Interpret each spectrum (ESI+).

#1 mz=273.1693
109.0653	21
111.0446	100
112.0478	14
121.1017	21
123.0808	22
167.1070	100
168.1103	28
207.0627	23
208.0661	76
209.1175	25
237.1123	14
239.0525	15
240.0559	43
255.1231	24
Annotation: Low-mass fragments fit 123.0808 C8H11O+, 121.1017 C9H13+, 111.0446 C6H7O2+, 109.0653 C7H9O+. No confident formula. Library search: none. RT = 607 s

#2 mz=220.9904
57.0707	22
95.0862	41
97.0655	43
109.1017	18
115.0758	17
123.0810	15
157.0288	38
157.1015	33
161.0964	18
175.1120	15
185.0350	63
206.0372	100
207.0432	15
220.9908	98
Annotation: No confident formula. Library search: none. RT = 608 s

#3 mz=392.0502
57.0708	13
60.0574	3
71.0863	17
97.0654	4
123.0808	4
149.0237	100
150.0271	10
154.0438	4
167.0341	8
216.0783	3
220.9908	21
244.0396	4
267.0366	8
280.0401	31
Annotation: Low-mass fragments fit 71.0863 C5H11+, 57.0708 C4H9+. Ranked ion formulas (unconfirmed): C14H19ClN3O4S2+ 0.19. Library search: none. RT = 608 s

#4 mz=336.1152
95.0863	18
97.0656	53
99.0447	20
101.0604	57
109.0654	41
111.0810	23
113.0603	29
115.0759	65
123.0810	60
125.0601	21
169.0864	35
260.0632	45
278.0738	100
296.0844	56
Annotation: Low-mass fragments fit 125.0601 C7H9O2+, 123.0810 C8H11O+, 115.0759 C6H11O2+, 113.0603 C6H9O2+, 111.0810 C7H11O+, 109.0654 C7H9O+, 101.0604 C5H9O2+, 99.0447 C5H7O2+, 97.0656 C6H9O+, 95.0863 C7H11+. No confident formula. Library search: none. RT = 608 s

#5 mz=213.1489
93.0706	42	C7H9+
95.0498	29	C6H7O+
97.0291	73	C5H5O2+
107.0861	100	C8H11+
109.0653	68	C7H9O+
111.0810	46	C7H11O+
135.0809	83	C9H11O+
137.0602	99
137.0964	35	C9H13O+
149.0966	28	C10H13O+
153.0914	78	C9H13O2+
155.0706	77	C8H11O3+
177.0915	92
195.1022	53
Annotation: Ion C12H21O3+, likely [M+H]+ of C12H20O3; structure open. (p = 0.86). RT = 609 s

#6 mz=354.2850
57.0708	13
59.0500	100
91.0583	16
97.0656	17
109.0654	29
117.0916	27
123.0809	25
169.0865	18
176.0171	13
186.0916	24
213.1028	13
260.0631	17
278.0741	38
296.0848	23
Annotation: Low-mass fragments fit 123.0809 C8H11O+, 117.0916 C6H13O2+, 109.0654 C7H9O+, 97.0656 C6H9O+, 59.0500 C3H7O+, 57.0708 C4H9+. No confident formula. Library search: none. RT = 609 s

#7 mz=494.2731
63.0005	66	C2H4Cl+
87.0448	8	C4H7O2+
89.0604	100	C4H9O2+
97.0656	8	C6H9O+
99.0444	5	C5H7O2+
106.9497	22
107.0264	83	C4H8ClO+
115.0761	5	C6H11O2+
123.0810	9	C8H11O+
133.0864	44	C6H13O3+
150.9760	8
151.0525	39	C6H12ClO2+
177.1127	5	C8H17O4+
195.0788	9	C8H16ClO3+
Annotation: Tentatively OCCOCCOCCOCCOCCOCCOCCOCCOCCOCCCl or a related isomer (C20H41ClO10, [M+NH4]+). Likely class: Organooxygen compounds. (p = 0.51). RT = 609 s.
Candidates for C20H41ClO10 [M+NH4]+, with the chance of each: OCCOCCOCCOCCOCCOCCOCCOCCOCCOCCCl (0.36); something else (0.64)

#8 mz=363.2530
57.0708	60	C4H9+
95.0862	10	C7H11+
97.0655	34	C6H9O+
99.0447	15	C5H7O2+
101.0603	14	C5H9O2+
108.0450	10
109.0653	8	C7H9O+
111.0810	11	C7H11O+
113.0604	10	C6H9O2+
115.0759	36	C6H11O2+
123.0809	20	C8H11O+
149.0237	100	C8H5O3+
171.1047	14
172.1080	14
Annotation: Ion C22H35O4+, likely [M+H]+ of C22H34O4; structure open. (p = 0.85). RT = 609 s

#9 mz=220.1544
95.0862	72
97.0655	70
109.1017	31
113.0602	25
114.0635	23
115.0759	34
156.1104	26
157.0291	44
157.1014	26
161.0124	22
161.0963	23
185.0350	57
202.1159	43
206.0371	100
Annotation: Tentative composition C10H22NO4+. RT = 610 s

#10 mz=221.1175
57.0708	21	C4H9+
95.0863	38	C7H11+
97.0655	39	C6H9O+
109.1017	18	C8H13+
115.0759	21	C6H11O2+
123.0810	18	C8H11O+
137.0965	17	C9H13O+
157.0288	41
157.1015	35	C12H13+
161.0964	25	C11H13O+
175.1121	21	C12H15O+
185.0350	71
206.0372	100
221.1168	36	C13H17O3+ precursor
Annotation: Composition C13H17O3+; not identified further. (p = 0.93). RT = 610 s

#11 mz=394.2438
59.0500	28	C3H7O+
95.0864	45	C7H11+
97.0655	100	C6H9O+
99.0448	37	C5H7O2+
101.0604	53	C5H9O2+
109.0654	48	C7H9O+
113.0601	36	C6H9O2+
115.0758	45	C6H11O2+
123.0809	91	C8H11O+
191.0590	29	C10H9NO3+•
220.9906	31
260.0620	29
278.0739	93
296.0844	69
Annotation: Tentative composition C18H36NO8+. (p = 0.54). RT = 610 s

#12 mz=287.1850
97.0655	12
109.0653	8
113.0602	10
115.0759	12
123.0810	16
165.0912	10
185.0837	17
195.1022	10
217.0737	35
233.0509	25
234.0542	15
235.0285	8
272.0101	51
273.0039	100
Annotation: Low-mass fragments fit 123.0810 C8H11O+, 115.0759 C6H11O2+, 113.0602 C6H9O2+, 109.0653 C7H9O+, 97.0655 C6H9O+. No confident formula. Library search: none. RT = 610 s

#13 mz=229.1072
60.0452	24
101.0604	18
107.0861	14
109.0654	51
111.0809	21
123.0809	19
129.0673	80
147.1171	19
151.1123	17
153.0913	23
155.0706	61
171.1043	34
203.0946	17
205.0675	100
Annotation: Composition C11H17O5+; not identified further. This ion alone may not settle the call. RT = 610 s

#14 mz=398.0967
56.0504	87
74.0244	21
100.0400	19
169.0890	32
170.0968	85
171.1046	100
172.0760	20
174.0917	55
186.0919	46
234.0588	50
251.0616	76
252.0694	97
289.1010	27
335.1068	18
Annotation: Ranked ion formulas (unconfirmed): C23H16N3O2S+ 0.60. If right, neutral C23H15N3O2S, [M+H]+. Assuming C23H16N3O2S+: fragment formulas: 172.0760 C11H10NO+, 100.0400 C4H6NO2+, 74.0244 C2H4NO2+, 56.0504 C3H6N+. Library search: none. RT = 611 s

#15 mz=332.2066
95.0865	7	C7H11+
97.0654	20	C6H9O+
101.0604	13	C5H9O2+
109.0654	33	C7H9O+
111.0444	7	C6H7O2+
111.0809	21	C7H11O+
113.0602	33	C6H9O2+
121.1012	7	C9H13+
123.0809	28	C8H11O+
125.0964	8	C8H13O+
153.0912	10	C9H13O2+
169.0862	100	C9H13O3+
171.1019	10
191.1433	6	C13H19O+
Annotation: Ion C16H30NO6+, likely [M+NH4]+ of C16H26O6; structure open. (p = 0.88). RT = 611 s

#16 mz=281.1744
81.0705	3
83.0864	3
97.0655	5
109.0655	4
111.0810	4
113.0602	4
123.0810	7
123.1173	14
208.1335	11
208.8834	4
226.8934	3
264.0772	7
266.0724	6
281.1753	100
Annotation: Low-mass fragments fit 123.1173 C9H15+, 123.0810 C8H11O+, 113.0602 C6H9O2+, 111.0810 C7H11O+, 109.0655 C7H9O+, 97.0655 C6H9O+, 83.0864 C6H11+, 81.0705 C6H9+. No confident formula. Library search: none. RT = 611 s

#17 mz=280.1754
57.0708	22	C4H9+
59.0500	22	C3H7O+
71.0500	24	C4H7O+
83.0863	23	C6H11+
97.0655	30	C6H9O+
101.0604	31	C5H9O2+
111.0809	28	C7H11O+
113.0603	20	C6H9O2+
123.0808	23	C8H11O+
123.1173	34	C9H15+
149.0237	100
150.0270	21
208.1334	22	C12H18NO2+
221.1158	23
Annotation: Tentative composition C12H26NO6+. This ion alone may not settle the call. (p = 0.60). RT = 611 s

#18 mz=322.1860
59.0500	30	C3H7O+
83.0499	21	C5H7O+
95.0862	18	C7H11+
97.0655	71	C6H9O+
99.0447	45	C5H7O2+
99.0812	18	C6H11O+
101.0604	35	C5H9O2+
109.0653	21	C7H9O+
111.0811	27	C7H11O+
113.0603	37	C6H9O2+
115.0758	29	C6H11O2+
123.0809	40	C8H11O+
125.0966	19	C8H13O+
304.0247	100
Annotation: Tentative composition C14H28NO7+. (p = 0.76). RT = 611 s

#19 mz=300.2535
97.0655	10	C6H9O+
109.0654	8	C7H9O+
111.0447	7	C6H7O2+
113.0603	8	C6H9O2+
115.0759	8	C6H11O2+
123.0809	9	C8H11O+
130.1595	100	C8H20N+
131.1629	9
205.0659	14
206.0371	12
221.0606	27
237.0556	24
240.2327	72	C15H30NO+
266.0481	7
Annotation: Tentative composition C17H34NO3+. (p = 0.82). RT = 611 s

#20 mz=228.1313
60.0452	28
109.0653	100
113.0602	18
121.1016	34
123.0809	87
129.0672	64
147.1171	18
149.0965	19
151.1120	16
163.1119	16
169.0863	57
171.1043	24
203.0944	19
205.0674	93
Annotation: Composition C12H19O4+; not identified further. The selected precursor is its M+1 isotope peak. (p = 0.94). RT = 612 s

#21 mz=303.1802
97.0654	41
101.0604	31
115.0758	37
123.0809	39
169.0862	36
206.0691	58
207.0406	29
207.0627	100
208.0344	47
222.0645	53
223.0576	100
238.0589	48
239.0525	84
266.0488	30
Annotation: Low-mass fragments fit 123.0809 C8H11O+, 115.0758 C6H11O2+, 101.0604 C5H9O2+, 97.0654 C6H9O+. No confident formula. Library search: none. RT = 612 s

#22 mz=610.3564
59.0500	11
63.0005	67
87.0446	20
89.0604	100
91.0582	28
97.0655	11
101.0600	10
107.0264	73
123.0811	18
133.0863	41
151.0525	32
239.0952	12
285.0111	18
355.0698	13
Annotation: Low-mass fragments fit 123.0811 C8H11O+, 101.0600 C5H9O2+, 97.0655 C6H9O+, 89.0604 C4H9O2+, 87.0446 C4H7O2+, 59.0500 C3H7O+. Commonly read as 89.0604 (polyethylene glycol unit), though other structures fit. No confident formula. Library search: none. RT = 612 s

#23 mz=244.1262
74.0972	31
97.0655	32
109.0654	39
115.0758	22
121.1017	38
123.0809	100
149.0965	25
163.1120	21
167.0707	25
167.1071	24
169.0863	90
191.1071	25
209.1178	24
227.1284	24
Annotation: Low-mass fragments fit 115.0758 C6H11O2+, 74.0972 C4H12N+. No confident formula. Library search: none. RT = 612 s

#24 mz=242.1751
74.0973	55
95.0862	27	C7H11+
97.0655	40	C6H9O+
109.0653	37	C7H9O+
109.1017	24	C8H13+
123.0809	100	C8H11O+
137.0966	41	C9H13O+
165.0914	45	C10H13O2+
167.0707	58
169.0864	46	C9H13O3+
179.1072	23	C11H15O2+
207.1021	60
225.1126	58
235.0604	61
Annotation: Tentative composition C13H24NO3+. (p = 0.57). RT = 612 s

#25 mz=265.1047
59.0500	30	C3H7O+
97.0655	27	C6H9O+
99.0448	20	C5H7O2+
101.0604	36	C5H9O2+
111.0448	23	C6H7O2+
113.0602	24	C6H9O2+
123.0811	40	C8H11O+
194.9414	38
202.0869	95
205.1227	20
207.1000	34	C10H16NaO3+
233.0510	100
238.0536	55
265.1055	100	C12H18NaO5+ precursor
Annotation: Ion C12H18NaO5+, likely [M+Na]+ of C12H18O5; structure open. This ion alone may not settle the call. (p = 0.91). RT = 612 s

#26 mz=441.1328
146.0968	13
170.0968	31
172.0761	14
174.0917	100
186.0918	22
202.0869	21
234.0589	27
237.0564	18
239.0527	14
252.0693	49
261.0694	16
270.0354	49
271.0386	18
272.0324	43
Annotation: Mass differences fit C6H12O6 to 261.0694. Low-mass fragments fit 146.0968 C10H12N+. No confident formula. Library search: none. RT = 612 s

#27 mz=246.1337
97.0655	34	C6H9O+
101.0603	88	C5H9O2+
109.0654	36	C7H9O+
111.0810	27	C7H11O+
113.0602	38	C6H9O2+
115.0758	33	C6H11O2+
121.1017	28	C9H13+
123.0809	38	C8H11O+
147.1172	93
151.1121	57	C10H15O+
169.0864	29	C9H13O3+
169.1226	27	C10H17O2+
193.1228	70
211.1333	100
Annotation: Ion C11H20NO5+, likely [M+NH4]+ of C11H16O5; structure open. (p = 0.92). RT = 612 s

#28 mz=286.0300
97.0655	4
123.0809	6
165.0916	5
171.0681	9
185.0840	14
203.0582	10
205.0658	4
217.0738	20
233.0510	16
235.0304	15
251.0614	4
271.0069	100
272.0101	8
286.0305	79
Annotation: Ranked ion formulas (unconfirmed): C12H13ClNO3S+ 0.19. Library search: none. RT = 613 s

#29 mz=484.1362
170.0968	39
171.0918	25
171.1047	53
174.0917	43
185.1078	30	C12H13N2+
186.0916	20	C12H12NO+
218.0512	36	C11H10N2OS+•
233.0745	16	C12H13N2OS+
249.0697	19	C12H13N2O2S+
250.0775	100	C12H14N2O2S+•
313.0321	21	C12H13N2O4S2+
331.0423	65
469.1140	25	C23H23N3O4S2+•
484.1371	52	C24H26N3O4S2+ precursor
Annotation: Tentatively CN(C)c1cccc2c(S(=O)(=O)NS(=O)(=O)c3cccc4c(N(C)C)cccc34)cccc12 (C24H25N3O4S2, [M+H]+). (p = 0.56). RT = 613 s.
Candidates for C24H25N3O4S2 [M+H]+, with the chance of each: CN(C)c1cccc2c(S(=O)(=O)NS(=O)(=O)c3cccc4c(N(C)C)cccc34)cccc12 (0.56); something else (0.44)

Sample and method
Source given for the study: environmental samples
Material: fracking fluid
Method: amino acid targeted analysis
Study: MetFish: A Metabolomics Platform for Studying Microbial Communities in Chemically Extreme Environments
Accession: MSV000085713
